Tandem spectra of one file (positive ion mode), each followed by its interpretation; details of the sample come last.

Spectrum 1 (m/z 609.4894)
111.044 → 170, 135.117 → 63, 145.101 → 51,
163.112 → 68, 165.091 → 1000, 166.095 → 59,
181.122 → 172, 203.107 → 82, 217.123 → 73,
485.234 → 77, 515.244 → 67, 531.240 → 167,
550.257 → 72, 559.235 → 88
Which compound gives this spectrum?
Small ions: 165.091 C10H13O2+, 163.112 C11H15O+, 145.101 C11H13+, 111.044 C6H7O2+. Elutes at 564 s.

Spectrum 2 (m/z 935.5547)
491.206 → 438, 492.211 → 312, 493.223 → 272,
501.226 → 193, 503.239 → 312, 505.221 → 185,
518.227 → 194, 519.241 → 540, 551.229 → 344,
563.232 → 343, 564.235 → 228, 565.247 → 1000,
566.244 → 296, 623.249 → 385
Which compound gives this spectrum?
Not annotated. Elutes at 565 s.

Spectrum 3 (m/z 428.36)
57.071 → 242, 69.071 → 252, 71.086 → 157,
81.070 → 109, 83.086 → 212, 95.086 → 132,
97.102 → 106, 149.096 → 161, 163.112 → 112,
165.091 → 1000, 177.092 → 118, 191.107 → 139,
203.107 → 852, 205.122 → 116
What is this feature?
Ion formula probably C29H47O2+. The selected precursor is its M+1 isotope peak. Elutes at 566 s.

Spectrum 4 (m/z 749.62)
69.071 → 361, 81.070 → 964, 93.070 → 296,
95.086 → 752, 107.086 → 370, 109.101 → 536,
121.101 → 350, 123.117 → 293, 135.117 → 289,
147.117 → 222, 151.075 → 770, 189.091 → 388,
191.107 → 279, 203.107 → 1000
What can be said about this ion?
Small ions: 151.075 C9H11O2+, 147.117 C11H15+, 123.117 C9H15+, 109.101 C8H13+, 107.086 C8H11+, 95.086 C7H11+. Elutes at 567 s.

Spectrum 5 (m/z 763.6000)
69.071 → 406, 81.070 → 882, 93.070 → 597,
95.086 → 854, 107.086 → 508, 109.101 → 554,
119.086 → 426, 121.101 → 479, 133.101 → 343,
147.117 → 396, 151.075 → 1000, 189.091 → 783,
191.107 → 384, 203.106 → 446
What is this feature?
Small ions: 147.117 C11H15+, 119.086 C9H11+, 109.101 C8H13+, 107.086 C8H11+, 95.086 C7H11+, 93.070 C7H9+, 81.070 C6H9+. Elutes at 569 s.

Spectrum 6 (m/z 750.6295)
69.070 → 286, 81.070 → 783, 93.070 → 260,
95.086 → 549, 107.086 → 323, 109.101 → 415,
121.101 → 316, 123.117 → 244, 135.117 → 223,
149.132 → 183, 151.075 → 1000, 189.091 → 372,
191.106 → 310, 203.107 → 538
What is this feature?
Small ions: 149.132 C11H17+, 123.117 C9H15+, 109.101 C8H13+, 107.086 C8H11+, 95.086 C7H11+, 93.070 C7H9+, 81.070 C6H9+, 69.070 C5H9+. Elutes at 570 s.

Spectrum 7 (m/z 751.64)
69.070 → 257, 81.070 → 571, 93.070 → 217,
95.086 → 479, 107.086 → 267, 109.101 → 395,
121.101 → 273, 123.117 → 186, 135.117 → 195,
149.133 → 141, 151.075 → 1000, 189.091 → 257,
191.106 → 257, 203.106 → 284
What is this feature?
Small ions: 149.133 C11H17+, 123.117 C9H15+, 109.101 C8H13+, 107.086 C8H11+, 95.086 C7H11+, 93.070 C7H9+, 81.070 C6H9+. Elutes at 570 s.

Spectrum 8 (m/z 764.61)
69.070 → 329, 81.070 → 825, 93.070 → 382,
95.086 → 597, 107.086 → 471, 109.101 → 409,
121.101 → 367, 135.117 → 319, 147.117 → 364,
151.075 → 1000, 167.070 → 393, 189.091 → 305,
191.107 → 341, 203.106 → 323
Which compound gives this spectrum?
Small ions: 147.117 C11H15+, 109.101 C8H13+, 107.086 C8H11+, 95.086 C7H11+, 93.070 C7H9+, 81.070 C6H9+. Elutes at 570 s.

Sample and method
Organism: Euphorbiaceae
Instrument: Q-Exactive Plus
Preparation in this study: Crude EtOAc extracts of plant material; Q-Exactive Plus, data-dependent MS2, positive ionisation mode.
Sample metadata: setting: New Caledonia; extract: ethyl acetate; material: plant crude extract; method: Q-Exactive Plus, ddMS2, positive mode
Study: New Caledonian Euphorbiaceae part1
Repository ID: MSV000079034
